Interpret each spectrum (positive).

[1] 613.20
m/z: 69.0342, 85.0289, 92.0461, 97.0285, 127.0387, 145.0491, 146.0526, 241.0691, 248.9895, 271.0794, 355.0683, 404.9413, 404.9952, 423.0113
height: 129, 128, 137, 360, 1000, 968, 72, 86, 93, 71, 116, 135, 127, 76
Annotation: By mass alone: 97.0285 C5H5O2+, 85.0289 C4H5O2+, 69.0342 C4H5O+. No formula scored well. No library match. Retention time: 240 s.

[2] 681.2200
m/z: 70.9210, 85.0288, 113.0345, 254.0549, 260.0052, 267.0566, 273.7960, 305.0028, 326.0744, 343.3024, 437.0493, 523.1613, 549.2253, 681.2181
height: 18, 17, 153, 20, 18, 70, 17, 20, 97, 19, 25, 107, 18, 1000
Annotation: By mass alone: 113.0345 C4H5N2O2+, 85.0288 C4H5O2+. No formula scored well. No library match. Retention time: 245 s.

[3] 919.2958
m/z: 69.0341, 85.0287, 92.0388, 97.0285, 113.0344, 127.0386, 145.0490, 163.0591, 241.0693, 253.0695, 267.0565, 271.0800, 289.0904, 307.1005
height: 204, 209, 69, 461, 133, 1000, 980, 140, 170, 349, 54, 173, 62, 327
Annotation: By mass alone: 113.0344 C4H5N2O2+, 97.0285 C5H5O2+, 85.0287 C4H5O2+, 69.0341 C4H5O+. No formula scored well. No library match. Retention time: 247 s.

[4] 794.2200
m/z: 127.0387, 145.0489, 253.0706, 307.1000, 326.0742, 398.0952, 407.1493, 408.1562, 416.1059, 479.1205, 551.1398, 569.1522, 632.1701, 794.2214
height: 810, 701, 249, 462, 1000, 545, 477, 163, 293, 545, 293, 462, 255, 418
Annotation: No formula scored well. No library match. Retention time: 248 s.

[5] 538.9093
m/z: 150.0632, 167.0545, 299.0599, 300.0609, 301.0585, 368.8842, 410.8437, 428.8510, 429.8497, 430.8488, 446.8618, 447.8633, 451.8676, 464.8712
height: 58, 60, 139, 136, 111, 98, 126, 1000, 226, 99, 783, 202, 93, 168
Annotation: Likely inorganic or metal-containing ion. Retention time: 258 s.

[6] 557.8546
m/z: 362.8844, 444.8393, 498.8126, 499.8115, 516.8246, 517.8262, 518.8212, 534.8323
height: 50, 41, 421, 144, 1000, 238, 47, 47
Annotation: Likely inorganic or metal-containing ion. Retention time: 262 s.

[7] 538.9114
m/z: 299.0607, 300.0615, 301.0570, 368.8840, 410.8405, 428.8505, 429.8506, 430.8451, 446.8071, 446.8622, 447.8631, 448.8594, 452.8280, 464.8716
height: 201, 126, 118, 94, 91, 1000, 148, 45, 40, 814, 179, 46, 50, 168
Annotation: Likely inorganic or metal-containing ion. Retention time: 267 s.

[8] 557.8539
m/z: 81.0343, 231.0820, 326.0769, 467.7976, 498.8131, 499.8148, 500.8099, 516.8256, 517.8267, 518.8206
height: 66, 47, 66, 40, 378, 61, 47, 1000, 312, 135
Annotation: Likely inorganic or metal-containing ion. Retention time: 270 s.

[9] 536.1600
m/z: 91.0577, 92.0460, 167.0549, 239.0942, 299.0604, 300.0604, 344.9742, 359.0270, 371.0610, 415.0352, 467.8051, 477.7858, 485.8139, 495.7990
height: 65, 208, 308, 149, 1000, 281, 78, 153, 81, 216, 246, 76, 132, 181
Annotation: Likely siloxane background ion. Retention time: 272 s.

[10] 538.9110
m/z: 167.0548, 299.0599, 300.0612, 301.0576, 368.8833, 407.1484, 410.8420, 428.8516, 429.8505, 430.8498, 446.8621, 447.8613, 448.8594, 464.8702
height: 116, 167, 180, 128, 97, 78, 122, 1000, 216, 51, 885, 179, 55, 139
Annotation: Likely inorganic or metal-containing ion. Retention time: 273 s.

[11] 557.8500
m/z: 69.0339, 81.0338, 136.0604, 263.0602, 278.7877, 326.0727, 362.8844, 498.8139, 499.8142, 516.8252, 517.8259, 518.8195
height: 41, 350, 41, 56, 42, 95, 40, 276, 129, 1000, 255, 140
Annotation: Likely inorganic or metal-containing ion. Retention time: 281 s.

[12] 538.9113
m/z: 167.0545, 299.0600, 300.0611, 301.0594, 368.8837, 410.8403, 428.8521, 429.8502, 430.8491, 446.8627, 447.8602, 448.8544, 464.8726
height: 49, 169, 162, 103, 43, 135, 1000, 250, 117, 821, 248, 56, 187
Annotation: Likely inorganic or metal-containing ion. Retention time: 289 s.

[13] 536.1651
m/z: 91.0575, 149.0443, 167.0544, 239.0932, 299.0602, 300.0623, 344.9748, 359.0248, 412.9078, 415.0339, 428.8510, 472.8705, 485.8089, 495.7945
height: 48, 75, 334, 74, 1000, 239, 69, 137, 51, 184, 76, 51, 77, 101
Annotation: Likely siloxane background ion. Retention time: 289 s.

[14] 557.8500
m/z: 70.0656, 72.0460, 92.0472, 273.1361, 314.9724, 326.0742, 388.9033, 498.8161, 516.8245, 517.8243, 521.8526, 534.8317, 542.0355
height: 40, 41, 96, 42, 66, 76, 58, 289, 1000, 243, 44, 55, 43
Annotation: Likely inorganic or metal-containing ion. Retention time: 290 s.

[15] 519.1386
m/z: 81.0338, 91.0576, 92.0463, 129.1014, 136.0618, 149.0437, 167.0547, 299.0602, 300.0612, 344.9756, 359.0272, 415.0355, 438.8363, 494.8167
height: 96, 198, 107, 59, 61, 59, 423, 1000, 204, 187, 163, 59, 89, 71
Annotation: Likely siloxane background ion. Retention time: 291 s.

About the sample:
Source: Nostoc punctiforme
Instrument: Q Exactive
Preparation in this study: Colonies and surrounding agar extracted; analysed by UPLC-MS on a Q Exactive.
Extract: agar surrounding colonies
Strain: ATCC 29133 (PCC 73102)
Genotype: pks2 knockout
Project: Nostoc punctiforme ATCC 29133
